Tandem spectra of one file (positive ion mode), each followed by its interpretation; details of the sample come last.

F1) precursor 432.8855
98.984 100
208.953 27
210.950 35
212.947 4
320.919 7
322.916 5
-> Likely inorganic or metal-containing ion. Confidence 0.80. Eluted at 2159 s.

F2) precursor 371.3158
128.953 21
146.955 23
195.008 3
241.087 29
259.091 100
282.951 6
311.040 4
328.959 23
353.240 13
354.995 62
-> Ion formula C22H43O4+; adduct and structure open. A better scan would help confirm this. Some main peaks are unassigned, so the spectrum may be mixed. Eluted at 2162 s.

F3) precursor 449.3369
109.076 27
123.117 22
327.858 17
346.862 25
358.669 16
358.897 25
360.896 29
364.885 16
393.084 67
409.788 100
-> Small ions: 123.117 C9H15+, 109.076 C6H9N2+. No confident formula. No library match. Eluted at 2163 s.

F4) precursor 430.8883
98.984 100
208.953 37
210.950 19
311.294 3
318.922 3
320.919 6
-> Likely inorganic or metal-containing ion. Confidence 0.80. Eluted at 2168 s.

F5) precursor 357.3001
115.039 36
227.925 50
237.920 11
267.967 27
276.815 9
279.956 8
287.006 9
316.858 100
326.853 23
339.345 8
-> Best ion formula, uncertain: C21H41O4+. Some main peaks are unassigned, so the spectrum may be mixed. Eluted at 2170 s.

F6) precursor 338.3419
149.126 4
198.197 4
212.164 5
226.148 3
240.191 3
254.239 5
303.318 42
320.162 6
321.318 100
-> Ion formula C22H44NO+; adduct and structure open. A better scan would help confirm this. Eluted at 2185 s.

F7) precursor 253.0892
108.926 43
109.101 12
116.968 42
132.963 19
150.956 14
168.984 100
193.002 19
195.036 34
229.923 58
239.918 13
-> Small ions: 109.101 C8H13+. No confident formula. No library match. Eluted at 2206 s.

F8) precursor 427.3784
101.060 47 C5H9O2+
111.044 100 C6H7O2+
129.055 59 C6H9O3+
147.066 8 C6H11O4+
165.091 6 C10H13O2+
269.210 6 C16H29O3+ loss of C10H22O
-> Likely formula C26H50O4 ([M+H]+, ion C26H51O4+). Class: Fatty Acyls. Confidence 0.99. Eluted at 2210 s.
Possible structures for C26H50O4 [M+H]+ (probability): 21% bis(8-methylnonyl) hexanedioate, CC(C)CCCCCCCOC(=O)CCCCC(=O)OCCCCCCCC(C)C | 8% didecyl hexanedioate, CCCCCCCCCCOC(=O)CCCCC(=O)OCCCCCCCCCC | 3% bis(5-methyl-2-propan-2-ylhexyl) hexanedioate, CC(C)CCC(COC(=O)CCCCC(=O)OCC(CCC(C)C)C(C)C)C(C)C | 68% not listed

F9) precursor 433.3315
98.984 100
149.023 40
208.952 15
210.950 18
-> Best ion formula, uncertain: C27H45O4+. This ion alone may not settle the call. Some main peaks are unassigned, so the spectrum may be mixed. Eluted at 2217 s.

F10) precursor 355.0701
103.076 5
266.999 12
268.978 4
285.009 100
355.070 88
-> Likely siloxane background ion. Confidence 0.95. Eluted at 2226 s.

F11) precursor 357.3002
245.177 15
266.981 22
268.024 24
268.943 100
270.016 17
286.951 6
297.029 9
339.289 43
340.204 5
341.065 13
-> Best ion formula, uncertain: C21H41O4+. Eluted at 2235 s.

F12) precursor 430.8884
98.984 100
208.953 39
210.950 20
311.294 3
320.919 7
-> Likely inorganic or metal-containing ion. Confidence 0.80. Eluted at 2235 s.

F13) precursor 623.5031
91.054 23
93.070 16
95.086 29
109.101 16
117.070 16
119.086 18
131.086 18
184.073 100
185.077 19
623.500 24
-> Candidate ion formulas, none certain: C41H67O4+, score 0.78. If C41H67O4+: main product ions: 131.086 C10H11+, 119.086 C9H11+, 117.070 C9H9+, 109.101 C8H13+, 95.086 C7H11+, 93.070 C7H9+, 91.054 C7H7+. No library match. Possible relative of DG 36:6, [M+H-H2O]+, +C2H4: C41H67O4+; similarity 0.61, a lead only. Eluted at 2261 s.

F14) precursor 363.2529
95.085 12 C7H11+
109.101 8 C8H13+
123.117 9 C9H15+
147.117 6 C11H15+
149.023 100 C8H5O3+
194.981 7
231.922 7
254.816 7
313.831 7
322.854 18
-> Likely formula C22H34O4 ([M+H]+, ion C22H35O4+). A better scan would help confirm this. Confidence 0.87. Eluted at 2266 s.

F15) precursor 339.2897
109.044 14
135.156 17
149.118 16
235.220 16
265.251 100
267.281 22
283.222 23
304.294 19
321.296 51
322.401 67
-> Best ion formula, uncertain: C21H39O3+. A better scan would help confirm this. Eluted at 2272 s.

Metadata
Organism: Homo sapiens
Acquired on: LTQ Orbitrap Velos
Extract: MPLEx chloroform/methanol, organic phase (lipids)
Treatment: mock infection
Strain: Calu-3
Method: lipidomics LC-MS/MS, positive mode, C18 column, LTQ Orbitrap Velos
Time: 7 h
Material: cultured lung cells, lipid extract
Study: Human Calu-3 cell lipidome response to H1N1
